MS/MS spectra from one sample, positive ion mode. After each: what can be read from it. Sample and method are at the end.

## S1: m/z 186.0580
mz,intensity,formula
74.0970,1,
84.9603,4,
88.0221,2,C3H6NS+
92.0200,1,
93.0577,4,C6H7N+•
106.0655,15,C7H8N+
125.0000,1,
126.0910,1,C7H12NO+
130.1592,1,
168.0475,4,C8H10NOS+
186.0581,100,C8H12NO2S+ precursor
Best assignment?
Ion formula probably C8H12NO2S+. It comes off at 698 s.

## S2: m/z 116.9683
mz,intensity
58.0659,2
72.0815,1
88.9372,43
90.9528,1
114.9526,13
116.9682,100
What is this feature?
Reads as inorganic or metal-containing ion. It comes off at 700 s.

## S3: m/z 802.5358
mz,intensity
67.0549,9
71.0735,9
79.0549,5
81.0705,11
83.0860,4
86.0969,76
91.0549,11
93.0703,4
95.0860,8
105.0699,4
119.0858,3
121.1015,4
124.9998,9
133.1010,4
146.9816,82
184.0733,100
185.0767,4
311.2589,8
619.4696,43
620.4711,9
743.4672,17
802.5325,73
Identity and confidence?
By mass alone: 95.0860 C7H11+, 91.0549 C7H7+, 86.0969 C5H12N+, 81.0705 C6H9+, 67.0549 C5H7+. No confident formula. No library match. It comes off at 698 s.

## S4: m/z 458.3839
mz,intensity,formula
55.0551,6,C4H7+
58.0660,3,
59.0611,1,
71.0861,1,
75.0447,34,C3H7O2+
85.0654,100,C5H9O+
86.0687,2,
92.0231,5,
102.0558,1,
282.3153,2,
382.3672,15,
458.3846,29,C26H52NO5+ precursor
What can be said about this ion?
Ion formula probably C26H52NO5+. It comes off at 697 s.

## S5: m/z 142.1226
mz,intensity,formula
58.0659,41,C3H8N+
60.0450,6,C2H6NO+
67.0549,2,
70.0658,2,
71.0610,6,
72.0451,9,C3H6NO+
82.0657,1,
83.0495,1,
83.0862,5,C6H11+
84.0813,100,C5H10N+
92.0186,5,
92.0246,4,
94.8577,1,
98.0972,1,
99.0809,2,
100.1125,1,
100.9367,2,
101.9450,1,
142.1225,69,C8H16NO+ precursor
What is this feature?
Likely formula C8H15NO ([M+H]+, ion C8H16NO+). It comes off at 699 s.

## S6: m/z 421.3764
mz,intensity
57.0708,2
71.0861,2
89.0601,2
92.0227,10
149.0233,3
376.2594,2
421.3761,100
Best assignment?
By mass alone: 149.0233 C8H5O3+, 89.0601 C4H9O2+, 71.0861 C5H11+. Commonly read as 149.0233 (phthalate), though other structures fit. No confident formula. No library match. It comes off at 698 s.

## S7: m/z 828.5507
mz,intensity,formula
67.0549,13,C5H7+
71.0737,8,
79.0548,9,C6H7+
81.0705,14,C6H9+
86.0970,61,C5H12N+
91.0546,12,C7H7+
92.0197,7,
93.0704,8,C7H9+
95.0859,13,C7H11+
105.0704,5,C8H9+
107.0860,4,C8H11+
119.0860,5,C9H11+
121.1017,4,C9H13+
124.9995,9,
133.1015,5,C10H13+
146.9817,100,C2H5NaO4P+
184.0733,69,
185.0775,5,
337.2744,7,C21H37O3+
645.4854,28,
769.4792,16,C43H71NaO8P+
828.5506,71,C46H80NNaO8P+ precursor
Best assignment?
Likely formula C46H80NO8P ([M+Na]+, ion C46H80NNaO8P+). Class: Glycerophospholipids. It comes off at 703 s.

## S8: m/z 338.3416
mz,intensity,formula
55.0550,15,C4H7+
57.0706,14,C4H9+
69.0706,35,C5H9+
71.0863,19,C5H11+
81.0705,20,C6H9+
83.0861,34,C6H11+
85.1017,12,C6H13+
92.0232,18,
95.0859,15,C7H11+
97.1015,33,C7H13+
100.0762,10,C5H10NO+
107.0858,5,C8H11+
109.1016,15,C8H13+
111.0806,6,C7H11O+
111.1170,10,C8H15+
114.0916,11,C6H12NO+
121.1015,9,C9H13+
123.0244,5,
135.1167,6,C10H15+
303.3044,13,
321.3132,19,
338.3411,100,C22H44NO+ precursor
What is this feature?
A weak lead: FA 22:1 amide, C22H43NO, [M+H]+. It comes off at 704 s.

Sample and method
Organism or sample type: Homo sapiens
MS platform: Q-Exactive MS
Study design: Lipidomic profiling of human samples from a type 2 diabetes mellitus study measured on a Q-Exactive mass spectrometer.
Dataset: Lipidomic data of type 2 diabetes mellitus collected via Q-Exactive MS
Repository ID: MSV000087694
